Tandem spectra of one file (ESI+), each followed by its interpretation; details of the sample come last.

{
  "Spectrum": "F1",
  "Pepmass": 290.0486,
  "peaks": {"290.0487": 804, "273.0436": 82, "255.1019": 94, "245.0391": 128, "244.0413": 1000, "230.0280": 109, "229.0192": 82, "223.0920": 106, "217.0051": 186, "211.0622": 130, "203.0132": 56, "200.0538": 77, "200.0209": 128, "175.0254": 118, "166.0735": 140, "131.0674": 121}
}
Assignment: C14H12NO4S+; most likely C14H11NO4S as [M+H]+. No structure assigned. A better scan would help confirm this. Eluted at 4.0 min.
Assigned peaks: 290.0487 = C14H12NO4S+ precursor; 244.0413 = C13H10NO2S+ (CH2O2 lost); 230.0280 = C12H8NO2S+ (C2H4O2 lost); 200.0538 = C12H10NS+ (C2H2O4 lost)

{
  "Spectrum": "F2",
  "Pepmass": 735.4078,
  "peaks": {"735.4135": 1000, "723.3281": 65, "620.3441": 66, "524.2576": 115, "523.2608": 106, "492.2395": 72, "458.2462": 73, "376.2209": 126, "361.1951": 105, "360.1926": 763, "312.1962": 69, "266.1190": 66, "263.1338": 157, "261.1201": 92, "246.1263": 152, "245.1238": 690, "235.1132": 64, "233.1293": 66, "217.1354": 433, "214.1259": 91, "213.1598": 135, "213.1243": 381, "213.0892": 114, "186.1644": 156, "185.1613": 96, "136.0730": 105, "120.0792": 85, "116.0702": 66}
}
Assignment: Tentatively CC(C)CC(N)C(=O)NC(C(=O)NC(Cc1ccc(O)cc1)C(=O)N1CCCC1C(=O)NC(Cc1ccccc1)C(=O)N1CCCC1C(=O)O)C(C)C or a related isomer (C39H54N6O8, [M+H]+). Class: Polypeptides. Eluted at 3.5 min.
Possible structures for C39H54N6O8 [M+H]+ (probability): CC(C)CC(N)C(=O)NC(C(=O)NC(Cc1ccc(O)cc1)C(=O)N1CCCC1C(=O)NC(Cc1ccccc1)C(=O)N1CCCC1C(=O)O)C(C)C, p=0.38; CCC(C)C(NC(=O)C(N)C(C)C)C(=O)NC(Cc1ccc(O)cc1)C(=O)N1CCCC1C(=O)NC(Cc1ccccc1)C(=O)N1CCCC1C(=O)O (in silico), p=0.03; none of these, p=0.59
Assigned peaks: 735.4135 = C39H55N6O8+ precursor; 620.3441 = C34H46N5O6+; 523.2608 = C27H35N6O5+; 312.1962 = C20H26NO2+; 266.1190 = C17H16NO2+; 263.1338 = C9H19N4O5+; 245.1238 = C9H17N4O4+; 213.1598 = C11H21N2O2+; 120.0792 = C8H10N+; 116.0702 = C5H10NO2+

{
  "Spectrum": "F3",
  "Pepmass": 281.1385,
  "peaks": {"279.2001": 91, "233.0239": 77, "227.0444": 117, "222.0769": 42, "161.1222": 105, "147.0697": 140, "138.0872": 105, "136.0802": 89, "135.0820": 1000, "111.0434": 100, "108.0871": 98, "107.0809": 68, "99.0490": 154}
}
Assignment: Ion formula C15H21O5+; adduct and structure open. A better scan would help confirm this. Some main peaks are unassigned, so the spectrum may be mixed. Eluted at 5.2 min.

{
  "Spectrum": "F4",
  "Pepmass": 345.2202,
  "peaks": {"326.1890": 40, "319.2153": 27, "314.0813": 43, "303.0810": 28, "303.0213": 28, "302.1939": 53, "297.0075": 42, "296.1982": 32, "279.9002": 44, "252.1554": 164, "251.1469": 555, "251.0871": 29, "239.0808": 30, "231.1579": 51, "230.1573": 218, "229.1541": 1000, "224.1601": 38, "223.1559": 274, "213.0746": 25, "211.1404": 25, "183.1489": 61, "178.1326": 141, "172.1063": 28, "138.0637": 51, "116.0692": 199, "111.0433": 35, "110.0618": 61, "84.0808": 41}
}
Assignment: Low-mass fragments fit 116.0692 C5H10NO2+. Candidate ion formulas, none certain: C17H33N2O3S+ (71% of fragment height). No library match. Eluted at 3.3 min.

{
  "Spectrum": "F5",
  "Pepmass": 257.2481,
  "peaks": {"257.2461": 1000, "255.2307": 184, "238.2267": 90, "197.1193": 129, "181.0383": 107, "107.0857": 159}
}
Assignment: Tentative composition C16H33O2+. Eluted at 6.5 min.

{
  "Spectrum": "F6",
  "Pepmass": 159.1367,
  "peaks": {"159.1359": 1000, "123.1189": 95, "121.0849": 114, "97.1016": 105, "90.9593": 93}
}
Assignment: Tentative composition C9H19O2+. A better scan would help confirm this. Eluted at 5.0 min.

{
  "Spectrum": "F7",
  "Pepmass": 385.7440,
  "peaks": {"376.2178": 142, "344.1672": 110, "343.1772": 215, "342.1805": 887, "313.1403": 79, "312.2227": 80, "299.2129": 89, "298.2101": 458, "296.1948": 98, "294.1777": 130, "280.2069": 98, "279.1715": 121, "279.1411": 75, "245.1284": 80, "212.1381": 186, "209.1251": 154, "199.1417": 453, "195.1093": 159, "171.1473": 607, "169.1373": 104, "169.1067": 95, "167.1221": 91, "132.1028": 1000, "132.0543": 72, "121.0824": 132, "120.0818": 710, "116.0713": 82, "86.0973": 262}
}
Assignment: Low-mass fragments fit 132.1028 C6H14NO2+, 116.0713 C5H10NO2+, 86.0973 C5H12N+. Possible markers: 86.0973 (leucine or isoleucine immonium). No formula scored well. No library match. Eluted at 3.8 min.

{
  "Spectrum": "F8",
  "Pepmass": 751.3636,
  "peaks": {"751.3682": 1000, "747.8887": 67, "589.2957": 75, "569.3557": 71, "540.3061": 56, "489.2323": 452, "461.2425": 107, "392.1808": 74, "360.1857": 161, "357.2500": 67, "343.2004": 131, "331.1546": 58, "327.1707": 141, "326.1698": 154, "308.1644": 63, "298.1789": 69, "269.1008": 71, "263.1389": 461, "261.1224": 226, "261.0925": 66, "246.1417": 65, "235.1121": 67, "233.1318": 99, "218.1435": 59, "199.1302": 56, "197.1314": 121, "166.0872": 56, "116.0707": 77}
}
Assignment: C38H51N6O10+; most likely C38H50N6O10 as [M+H]+. No structure assigned. A better scan would help confirm this. Eluted at 3.1 min.
Possible structures for C38H50N6O10 [M+H]+ (probability): CC(C)C(NC(=O)C1CCCN1C(=O)C(N)Cc1ccc(O)cc1)C(=O)NC(CCC(=O)O)C(=O)N1CCCC1C(=O)NC(Cc1ccccc1)C(=O)O, p=0.39; CC(C)C(NC(=O)C(N)Cc1ccc(O)cc1)C(=O)N1CCCC1C(=O)NC(CCC(=O)O)C(=O)N1CCCC1C(=O)NC(Cc1ccccc1)C(=O)O, p=0.08; none of these, p=0.53
Assigned peaks: 751.3682 = C38H51N6O10+ precursor; 326.1698 = C15H24N3O5+; 308.1644 = C20H22NO2+; 298.1789 = C19H24NO2+; 263.1389 = C14H19N2O3+; 261.1224 = C14H17N2O3+; 246.1417 = C10H20N3O4+; 233.1318 = C18H17+; 197.1314 = C15H17+; 166.0872 = C9H12NO2+; 116.0707 = C5H10NO2+

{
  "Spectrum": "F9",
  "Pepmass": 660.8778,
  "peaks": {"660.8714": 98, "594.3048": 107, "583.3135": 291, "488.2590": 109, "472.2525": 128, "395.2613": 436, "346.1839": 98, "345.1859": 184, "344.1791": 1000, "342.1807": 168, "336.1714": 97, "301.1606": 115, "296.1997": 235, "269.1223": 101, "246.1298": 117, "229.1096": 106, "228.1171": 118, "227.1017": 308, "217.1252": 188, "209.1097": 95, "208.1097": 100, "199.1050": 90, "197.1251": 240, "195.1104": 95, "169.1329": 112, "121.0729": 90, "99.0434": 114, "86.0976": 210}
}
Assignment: Low-mass fragments fit 86.0976 C5H12N+. Possible markers: 86.0976 (leucine or isoleucine immonium). No formula scored well. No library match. Eluted at 3.8 min.

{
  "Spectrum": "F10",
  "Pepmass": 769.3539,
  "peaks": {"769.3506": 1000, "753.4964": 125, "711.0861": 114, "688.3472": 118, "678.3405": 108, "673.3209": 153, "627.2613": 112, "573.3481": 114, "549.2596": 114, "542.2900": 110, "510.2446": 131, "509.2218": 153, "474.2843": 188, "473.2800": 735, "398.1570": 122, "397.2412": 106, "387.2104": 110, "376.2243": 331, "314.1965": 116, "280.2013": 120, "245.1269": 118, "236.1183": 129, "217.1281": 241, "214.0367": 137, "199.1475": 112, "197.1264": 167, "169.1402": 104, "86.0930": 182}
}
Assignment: C39H50N6NaO9+; most likely C39H50N6O9 as [M+Na]+. No structure assigned. This ion alone may not settle the call. Eluted at 3.7 min.
Assigned peaks: 236.1183 = C15H14N3+; 199.1475 = C15H19+; 169.1402 = C6H18N4Na+

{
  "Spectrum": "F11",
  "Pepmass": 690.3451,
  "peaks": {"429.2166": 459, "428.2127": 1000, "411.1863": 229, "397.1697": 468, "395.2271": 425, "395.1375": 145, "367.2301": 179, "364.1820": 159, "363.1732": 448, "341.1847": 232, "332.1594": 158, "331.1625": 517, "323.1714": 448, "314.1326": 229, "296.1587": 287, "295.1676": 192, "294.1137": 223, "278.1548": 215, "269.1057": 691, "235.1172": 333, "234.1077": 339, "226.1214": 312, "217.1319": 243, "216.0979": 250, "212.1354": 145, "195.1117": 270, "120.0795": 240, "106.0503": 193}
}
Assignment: Candidate ion formulas, none certain: C36H52NO12+ (96% of fragment height). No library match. Eluted at 3.1 min.

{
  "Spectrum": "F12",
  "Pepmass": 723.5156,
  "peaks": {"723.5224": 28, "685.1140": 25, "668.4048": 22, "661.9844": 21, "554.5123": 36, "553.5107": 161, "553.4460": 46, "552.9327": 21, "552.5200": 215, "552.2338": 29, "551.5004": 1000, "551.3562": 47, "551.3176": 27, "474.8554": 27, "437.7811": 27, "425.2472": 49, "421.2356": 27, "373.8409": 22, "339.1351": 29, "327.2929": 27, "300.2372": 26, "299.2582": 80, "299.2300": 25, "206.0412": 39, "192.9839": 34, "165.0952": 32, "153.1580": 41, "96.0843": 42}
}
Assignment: C38H76O10P+; most likely C38H75O10P as [M+H]+. No structure assigned. Class: Glycerophospholipids. Eluted at 6.5 min.
Assigned peaks: 723.5224 = C38H76O10P+ precursor; 553.4460 = C33H61O6+; 551.5004 = C35H67O4+; 299.2582 = C18H35O3+

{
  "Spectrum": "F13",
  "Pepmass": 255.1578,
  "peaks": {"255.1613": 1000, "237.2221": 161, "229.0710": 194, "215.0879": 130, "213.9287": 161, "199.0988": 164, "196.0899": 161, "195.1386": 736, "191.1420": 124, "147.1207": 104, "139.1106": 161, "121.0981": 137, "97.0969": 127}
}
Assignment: Losses from the precursor: C2H4O2 to 195.1386, CH2O2 + H2O to 191.1420. Candidate ion formulas, none certain: C14H23O4+ (32% of fragment height). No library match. Eluted at 4.5 min.

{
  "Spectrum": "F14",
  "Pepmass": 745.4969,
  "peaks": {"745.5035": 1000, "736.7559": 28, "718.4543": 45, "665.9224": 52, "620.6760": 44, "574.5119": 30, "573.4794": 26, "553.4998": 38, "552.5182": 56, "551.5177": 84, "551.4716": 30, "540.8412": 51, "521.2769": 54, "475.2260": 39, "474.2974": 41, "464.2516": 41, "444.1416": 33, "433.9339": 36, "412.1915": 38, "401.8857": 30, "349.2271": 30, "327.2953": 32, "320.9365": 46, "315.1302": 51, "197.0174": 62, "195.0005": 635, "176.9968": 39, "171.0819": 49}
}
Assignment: C38H75NaO10P+; most likely C38H75O10P as [M+Na]+. No structure assigned. Class: Glycerophospholipids. Eluted at 6.5 min.
Assigned peaks: 745.5035 = C38H75NaO10P+ precursor; 197.0174 = C3H11NaO6P+

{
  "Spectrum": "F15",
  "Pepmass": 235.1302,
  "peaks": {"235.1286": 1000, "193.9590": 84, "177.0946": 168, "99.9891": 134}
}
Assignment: Ion formula C12H20NaO3+; adduct and structure open. This ion alone may not settle the call. Eluted at 4.9 min.

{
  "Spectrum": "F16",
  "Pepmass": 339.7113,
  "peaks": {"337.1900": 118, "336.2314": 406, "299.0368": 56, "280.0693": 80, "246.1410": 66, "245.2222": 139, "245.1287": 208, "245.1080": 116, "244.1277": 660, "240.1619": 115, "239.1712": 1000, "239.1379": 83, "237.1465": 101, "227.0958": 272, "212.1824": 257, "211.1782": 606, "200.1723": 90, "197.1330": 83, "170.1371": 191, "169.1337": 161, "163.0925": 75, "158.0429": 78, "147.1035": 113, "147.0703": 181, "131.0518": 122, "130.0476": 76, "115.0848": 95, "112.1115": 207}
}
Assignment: Low-mass fragments fit 115.0848 C5H11N2O+, 112.1115 C7H14N+. No formula scored well. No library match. Eluted at 3.1 min.

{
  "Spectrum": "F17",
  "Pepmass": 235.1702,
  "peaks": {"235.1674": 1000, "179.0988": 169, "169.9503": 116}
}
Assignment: Tentative composition C15H23O2+. A better scan would help confirm this. Eluted at 5.9 min.

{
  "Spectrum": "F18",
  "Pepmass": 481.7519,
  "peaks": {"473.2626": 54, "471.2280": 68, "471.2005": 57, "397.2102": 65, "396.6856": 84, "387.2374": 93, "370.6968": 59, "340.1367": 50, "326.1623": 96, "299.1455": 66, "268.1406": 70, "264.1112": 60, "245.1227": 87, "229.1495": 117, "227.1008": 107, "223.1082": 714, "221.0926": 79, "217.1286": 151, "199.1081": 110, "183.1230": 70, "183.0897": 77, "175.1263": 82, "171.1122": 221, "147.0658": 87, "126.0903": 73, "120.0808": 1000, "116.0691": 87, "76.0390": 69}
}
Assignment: Low-mass fragments fit 120.0808 C8H10N+, 116.0691 C5H10NO2+, 76.0390 C2H6NO2+. Possible markers: 120.0808 (phenylalanine immonium). No formula scored well. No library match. Eluted at 3.6 min.

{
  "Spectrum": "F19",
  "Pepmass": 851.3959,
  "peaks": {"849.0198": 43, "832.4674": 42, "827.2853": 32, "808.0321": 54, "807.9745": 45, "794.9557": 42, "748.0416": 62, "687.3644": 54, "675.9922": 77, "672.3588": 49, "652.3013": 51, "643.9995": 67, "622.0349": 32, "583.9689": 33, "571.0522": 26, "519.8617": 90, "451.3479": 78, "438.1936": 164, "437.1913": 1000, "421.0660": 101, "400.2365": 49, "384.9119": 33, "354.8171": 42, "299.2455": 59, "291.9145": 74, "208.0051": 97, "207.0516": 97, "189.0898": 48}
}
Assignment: Tentative composition C48H60NaO12+. A better scan would help confirm this. Eluted at 5.3 min.
Assigned peaks: 451.3479 = C29H48NaO2+

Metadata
Sample origin: Staphylococcus aureus
Instrument: maXis
Study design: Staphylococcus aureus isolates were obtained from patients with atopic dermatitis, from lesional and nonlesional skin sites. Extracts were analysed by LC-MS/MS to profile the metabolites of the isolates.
Material: bacterial isolate extract
Clinical group: atopic dermatitis
Extract: ethyl acetate/methanol 50/50, SPE Oasis HLB
Dataset: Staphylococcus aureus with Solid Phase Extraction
Keywords: metabolomics, LC-MS
